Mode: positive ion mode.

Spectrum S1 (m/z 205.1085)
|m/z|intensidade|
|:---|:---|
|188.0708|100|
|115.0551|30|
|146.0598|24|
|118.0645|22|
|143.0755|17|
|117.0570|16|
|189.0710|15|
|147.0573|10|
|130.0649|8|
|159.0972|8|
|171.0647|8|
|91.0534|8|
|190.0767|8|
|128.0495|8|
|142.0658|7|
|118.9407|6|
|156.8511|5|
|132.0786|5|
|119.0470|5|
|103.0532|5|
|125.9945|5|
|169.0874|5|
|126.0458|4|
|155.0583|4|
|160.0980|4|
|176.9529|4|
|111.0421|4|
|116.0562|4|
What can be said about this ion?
Tentative composition C10H13N4O+. Another ion of the same compound would help confirm this. It comes off at 0.8 min.

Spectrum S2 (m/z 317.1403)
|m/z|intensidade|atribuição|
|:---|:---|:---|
|171.0988|100|C9H15O3+|
|149.0595|57|C9H9O2+|
|209.0822|41||
|105.0340|23|C7H5O+|
|194.0554|21||
|263.0930|21|C14H15O5+ (loss of C4H6)|
|197.0798|18|C10H13O4+|
|150.0629|15||
|281.1050|10||
|282.1115|7||
|135.0442|7|C8H7O2+|
|172.1001|7||
|223.0941|7|C12H15O4+ (loss of C6H6O)|
|227.0924|6|C11H15O5+ (loss of C7H6)|
|216.0426|6||
|109.0624|5|C7H9O+|
|114.1009|5||
|115.0394|5|C5H7O3+|
|165.0716|5||
|170.9857|5||
|123.0986|5||
|155.0408|5||
|126.0680|5||
|144.9029|5||
|152.0525|5||
|192.9934|5||
|106.0358|5||
|133.0262|5|C8H5O2+|
What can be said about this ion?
Likely formula C18H20O5 ([M+H]+, ion C18H21O5+). This scan alone may not settle the call. It comes off at 2.2 min.

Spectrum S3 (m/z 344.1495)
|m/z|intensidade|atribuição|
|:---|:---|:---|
|163.0754|100|C10H11O2+|
|105.0322|39|C7H5O+|
|251.0797|23||
|164.0776|21||
|155.0722|18||
|273.0660|17||
|145.0159|15||
|99.0397|9||
|256.0528|7||
|106.0356|7||
|149.1096|6||
|115.0799|6||
|263.1359|5||
|127.0768|5||
|141.0206|5||
|143.0918|5||
|165.1328|5||
|240.2315|5||
|155.0358|5||
|207.0487|5||
|229.0281|5||
|309.1687|5||
|151.0045|4||
|165.0801|4||
|203.1392|4||
|291.0711|4||
|310.1484|4||
|111.0440|4|C6H7O2+|
Annotation?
Likely formula C19H21NO5 ([M+H]+, ion C19H22NO5+). It comes off at 4.8 min.

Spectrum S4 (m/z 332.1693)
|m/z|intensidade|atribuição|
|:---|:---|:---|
|149.0592|100|C9H9O2+|
|105.0328|42|C7H5O+|
|150.0637|11||
|210.1189|7||
|225.1290|7||
|209.0423|6||
|295.1956|6||
|215.2047|6||
|312.1971|6||
|109.0999|5|C8H13+|
|149.0321|5||
|121.0249|5||
|151.0634|5||
|166.9547|5||
|217.0844|5|C13H13O3+|
|287.1040|5||
|106.0345|5||
|213.1706|5||
|251.1421|5||
|256.0850|5||
|286.1581|5||
|317.1740|5||
Identity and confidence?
Tentative composition C15H26NO7+. The call may need more than this one scan. It comes off at 1.4 min.

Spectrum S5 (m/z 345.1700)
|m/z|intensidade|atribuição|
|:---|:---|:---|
|163.0759|100|C10H11O2+|
|105.0326|40|C7H5O+|
|164.0782|20||
|185.1644|12||
|106.0381|8||
|273.0896|7||
|211.0793|7||
|225.0901|7|C15H13O2+|
|291.1056|7||
|255.0741|6||
|139.0724|5||
|183.0805|5|C13H11O+|
|234.0373|5||
|246.1943|5||
|209.1630|5||
|219.9707|5||
|221.0957|5||
|244.1395|5||
|248.0729|5||
|258.1094|5||
|265.0815|5|C17H13O3+ (loss of C3H12O2)|
|281.0916|5||
|310.2153|5||
|194.0670|5||
|215.1402|5|C15H19O+|
|254.0906|5||
|202.0693|4||
|230.1563|4||
Best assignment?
Tentative composition C20H25O5+. It comes off at 2.6 min.

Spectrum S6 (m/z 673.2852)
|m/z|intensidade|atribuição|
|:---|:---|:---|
|181.0485|100|C9H9O4+|
|140.0472|18||
|343.1005|16|C15H19O9+|
|199.0591|14|C9H11O5+|
|331.1548|14||
|332.1544|11||
|257.0786|9|C15H13O4+|
|151.0780|9||
|333.1677|9|C19H25O5+|
|343.1521|9|C20H23O5+|
|512.2052|9||
|313.0930|9|C14H17O8+|
|314.0830|8||
|153.0551|8|C8H9O3+|
|151.0406|7||
|439.1730|7|C25H27O7+|
|129.0729|7||
|403.1261|7||
|418.0204|6||
|229.1234|6|C15H17O2+|
|303.1129|6|C24H15+|
|512.3087|6||
|99.0455|6||
|123.0435|6|C7H7O2+|
|133.1091|6||
|139.0388|6|C7H7O3+|
|145.0682|6||
|381.2076|6||
Best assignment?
Tentative composition C35H45O13+. It comes off at 3.4 min.
Chance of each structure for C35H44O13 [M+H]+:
- COc1cc(C(=O)OC2C(OCC3(C)CCCC4(C)C5=C(CCC34)C(=O)C3=C(C)C(=O)OC3C5)OC(CO)C(O)C2O)cc(OC)c1O 15%
- something else 85%

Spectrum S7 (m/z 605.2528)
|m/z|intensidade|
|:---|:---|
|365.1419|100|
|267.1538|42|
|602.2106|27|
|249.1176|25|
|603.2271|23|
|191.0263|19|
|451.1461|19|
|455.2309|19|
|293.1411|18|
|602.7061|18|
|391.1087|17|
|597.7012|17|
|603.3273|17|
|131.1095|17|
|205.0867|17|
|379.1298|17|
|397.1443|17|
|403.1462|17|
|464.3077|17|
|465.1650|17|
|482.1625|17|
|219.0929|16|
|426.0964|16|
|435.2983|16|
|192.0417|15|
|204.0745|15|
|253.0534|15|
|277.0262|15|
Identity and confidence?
Tentative composition C29H42NaO12+. Another ion of the same compound would help confirm this. It comes off at 2.7 min.

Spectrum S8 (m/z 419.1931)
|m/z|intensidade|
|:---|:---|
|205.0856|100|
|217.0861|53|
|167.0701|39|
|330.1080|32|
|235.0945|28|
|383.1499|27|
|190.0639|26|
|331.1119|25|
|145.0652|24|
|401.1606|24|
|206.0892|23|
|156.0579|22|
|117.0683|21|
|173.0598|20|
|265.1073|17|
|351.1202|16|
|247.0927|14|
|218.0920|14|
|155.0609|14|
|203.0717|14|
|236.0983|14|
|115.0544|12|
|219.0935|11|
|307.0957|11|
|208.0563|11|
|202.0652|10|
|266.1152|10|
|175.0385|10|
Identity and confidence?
Likely metal adduct ion. It comes off at 3.0 min.

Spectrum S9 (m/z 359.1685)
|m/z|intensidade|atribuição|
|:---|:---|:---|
|163.0738|100|C10H11O2+|
|105.0332|38|C7H5O+|
|149.0596|24|C9H9O2+|
|164.0784|16||
|150.0661|6||
|295.2259|5||
|225.1138|4||
|319.1730|4||
|214.1731|4||
|106.0356|4||
|155.1076|4||
|197.0276|4||
|318.3432|4||
|120.9788|3||
|178.0758|3||
|242.2168|3||
|325.1697|3||
|214.0218|3||
|94.9608|3||
|191.0727|3||
|261.0311|3||
|270.1881|3||
|288.1524|3||
|311.1892|3||
|100.8665|3||
|306.2145|3||
|194.0000|3||
|264.8870|3||
What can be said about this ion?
Tentative composition C17H27O8+. Another ion of the same compound would help confirm this. It comes off at 5.4 min.

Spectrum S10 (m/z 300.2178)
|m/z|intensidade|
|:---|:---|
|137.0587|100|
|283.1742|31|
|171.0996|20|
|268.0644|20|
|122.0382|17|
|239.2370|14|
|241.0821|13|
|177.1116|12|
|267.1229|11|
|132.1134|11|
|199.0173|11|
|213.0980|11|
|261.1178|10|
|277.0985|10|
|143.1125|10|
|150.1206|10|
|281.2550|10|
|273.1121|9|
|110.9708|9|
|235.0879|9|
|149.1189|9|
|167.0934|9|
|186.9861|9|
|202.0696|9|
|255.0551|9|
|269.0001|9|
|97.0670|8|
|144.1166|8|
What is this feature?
Tentative composition C16H30NO4+. It comes off at 2.1 min.

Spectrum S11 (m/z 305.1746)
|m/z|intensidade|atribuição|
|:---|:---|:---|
|137.0589|100|C8H9O2+|
|122.0372|31||
|138.0631|20||
|241.0858|15||
|94.0406|14||
|139.0658|13||
|152.0625|12||
|123.0429|9||
|95.0466|8||
|197.0586|8||
|213.0458|8||
|121.0709|8||
|181.0621|8||
|136.0849|8||
|185.0768|8||
|266.0341|8||
|274.1214|8||
|102.0604|7||
|133.0702|7||
|180.8115|7||
|227.1113|7||
|242.0779|7||
|151.0536|7|C12H7+|
|210.0756|7||
|161.0953|7|C11H13O+|
|268.1333|7||
|273.1095|7||
|285.2807|7||
Identity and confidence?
Tentative composition C18H25O4+. It comes off at 2.1 min.
Chance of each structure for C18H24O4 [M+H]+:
- COc1cc(CCC(=O)C(C)(C)C(=O)C2(C)CC2)ccc1O 10%
- something else 90%

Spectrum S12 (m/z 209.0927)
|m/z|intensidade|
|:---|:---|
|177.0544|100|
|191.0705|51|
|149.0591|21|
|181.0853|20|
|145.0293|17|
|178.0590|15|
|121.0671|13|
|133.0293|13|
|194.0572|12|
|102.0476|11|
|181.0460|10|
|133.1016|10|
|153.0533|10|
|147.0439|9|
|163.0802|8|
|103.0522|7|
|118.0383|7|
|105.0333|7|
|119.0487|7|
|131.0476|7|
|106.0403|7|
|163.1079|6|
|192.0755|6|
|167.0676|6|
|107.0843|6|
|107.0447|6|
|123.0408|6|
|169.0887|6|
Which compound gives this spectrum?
Tentative composition C10H13N2O3+. This scan alone may not settle the call. It comes off at 3.0 min.

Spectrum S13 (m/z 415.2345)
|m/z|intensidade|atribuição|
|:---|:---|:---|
|119.0851|100|C9H11+|
|120.0904|14||
|257.0732|12||
|117.0691|11|C9H9+|
|339.0839|8||
|413.7017|8||
|129.0954|8||
|208.0371|8||
|413.3661|8||
|161.1052|8|C10H13N2+|
|363.2210|8||
|372.2072|8||
|379.2454|8||
|104.0606|7||
|105.0343|7|C7H5O+|
|127.9570|7||
|155.1133|7||
|183.0803|7|C13H11O+|
|183.1449|7||
|263.1585|7||
|141.0159|7||
|174.0315|7||
|204.1124|7||
|229.1533|7||
|232.1186|7||
|364.2715|7||
|370.2540|7||
|107.0841|7|C8H11+|
Which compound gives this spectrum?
Tentative composition C27H31N2O2+. This scan alone may not settle the call. It comes off at 5.1 min.

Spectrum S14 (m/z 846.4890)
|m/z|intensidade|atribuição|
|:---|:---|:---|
|415.2117|100||
|437.1931|83|C27H25N4O2+|
|119.0852|56|C9H11+|
|416.2144|39||
|432.2376|34||
|135.0801|22|C9H11O+|
|281.1363|14|C16H17N4O+|
|433.2414|10||
|438.1976|9||
|434.2404|6||
|417.2184|6||
|107.0862|5|C8H11+|
|129.0558|5||
|842.3424|5||
|120.0889|5||
|147.0645|4||
|509.2839|3||
|133.0645|3||
|434.1793|3||
|431.1980|3||
|111.0428|3||
|239.1322|3||
|295.1167|3||
|843.3531|3||
|434.7081|3||
|435.2338|3||
|413.5076|2||
|808.0006|2||
Which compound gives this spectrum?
Tentatively Asimadoline, CN(C(=O)C(c1ccccc1)c1ccccc1)C(CN1CCC(O)C1)c1ccccc1 or a related isomer (C27H30N2O2, [2M+NH4]+). Another ion of the same compound would help confirm this. It comes off at 5.2 min.

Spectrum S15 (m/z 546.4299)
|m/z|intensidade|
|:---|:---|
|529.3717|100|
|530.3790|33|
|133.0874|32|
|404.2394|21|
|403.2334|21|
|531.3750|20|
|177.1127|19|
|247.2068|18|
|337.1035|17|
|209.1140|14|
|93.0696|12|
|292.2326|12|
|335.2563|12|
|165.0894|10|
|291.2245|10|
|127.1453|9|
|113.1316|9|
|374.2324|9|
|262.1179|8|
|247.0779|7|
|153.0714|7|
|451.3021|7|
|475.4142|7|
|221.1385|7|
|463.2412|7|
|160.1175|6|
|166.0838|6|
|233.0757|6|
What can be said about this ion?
Tentative composition C30H60NO7+. This scan alone may not settle the call. Some main peaks are unassigned, so the spectrum may be mixed. It comes off at 6.5 min.

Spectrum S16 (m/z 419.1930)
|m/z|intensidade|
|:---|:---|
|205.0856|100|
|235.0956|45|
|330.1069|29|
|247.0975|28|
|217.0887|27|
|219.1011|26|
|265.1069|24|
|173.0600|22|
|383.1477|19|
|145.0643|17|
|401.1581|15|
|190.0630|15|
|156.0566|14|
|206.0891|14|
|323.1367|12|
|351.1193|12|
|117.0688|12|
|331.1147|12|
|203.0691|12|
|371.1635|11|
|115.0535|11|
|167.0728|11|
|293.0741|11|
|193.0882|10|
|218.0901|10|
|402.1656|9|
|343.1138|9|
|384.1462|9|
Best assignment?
Likely metal adduct ion. It comes off at 3.6 min.

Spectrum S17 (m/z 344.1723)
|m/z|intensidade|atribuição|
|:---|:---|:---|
|105.0326|100|C7H5O+|
|163.0748|79|C10H11O2+|
|106.0376|29||
|183.0994|24|C10H15O3+|
|164.0813|22||
|301.1366|11||
|254.1857|8||
|172.1091|7||
|163.0393|7|C9H7O3+|
|165.9926|7||
|205.0796|7||
|299.1510|7||
|314.1606|7|C15H24NO6+ (loss of CH2O)|
|182.0783|6|C9H12NO3+|
|253.1217|6||
|291.0865|6||
|162.9225|6||
|263.2265|6||
|261.0175|6||
|279.1847|6||
|300.0424|6||
|149.9753|6||
|163.1891|6||
|164.1532|6||
|326.1532|6||
Best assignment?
Tentative composition C16H26NO7+. It comes off at 1.3 min.

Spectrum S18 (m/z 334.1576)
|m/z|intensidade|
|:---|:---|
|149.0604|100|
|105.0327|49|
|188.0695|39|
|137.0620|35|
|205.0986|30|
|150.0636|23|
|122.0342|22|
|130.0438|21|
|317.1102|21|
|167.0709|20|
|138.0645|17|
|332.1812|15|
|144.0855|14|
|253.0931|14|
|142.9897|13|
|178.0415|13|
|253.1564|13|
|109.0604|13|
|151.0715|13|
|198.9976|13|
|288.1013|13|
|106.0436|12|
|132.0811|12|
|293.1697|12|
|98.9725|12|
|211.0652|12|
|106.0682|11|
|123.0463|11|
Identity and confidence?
Tentative composition C15H25O8+. What was isolated is the M+1 isotope of that ion. It comes off at 2.2 min.

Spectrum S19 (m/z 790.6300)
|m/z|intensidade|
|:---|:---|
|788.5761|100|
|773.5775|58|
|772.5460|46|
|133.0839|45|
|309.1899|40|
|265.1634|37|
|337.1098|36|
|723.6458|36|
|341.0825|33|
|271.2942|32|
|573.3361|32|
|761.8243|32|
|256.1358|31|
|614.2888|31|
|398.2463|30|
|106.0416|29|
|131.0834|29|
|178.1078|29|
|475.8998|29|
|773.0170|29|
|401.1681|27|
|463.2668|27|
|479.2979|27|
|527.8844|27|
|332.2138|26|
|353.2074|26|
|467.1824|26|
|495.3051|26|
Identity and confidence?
Tentative composition C44H89NO8P+. This scan alone may not settle the call. It comes off at 6.5 min.

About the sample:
Source: Homo sapiens
Instrument: maXis
Study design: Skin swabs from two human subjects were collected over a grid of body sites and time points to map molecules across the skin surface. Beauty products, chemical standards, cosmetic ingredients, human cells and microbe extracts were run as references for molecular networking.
Material: skin swab
Data set: Topobiographical molecular analysis of human skin
MassIVE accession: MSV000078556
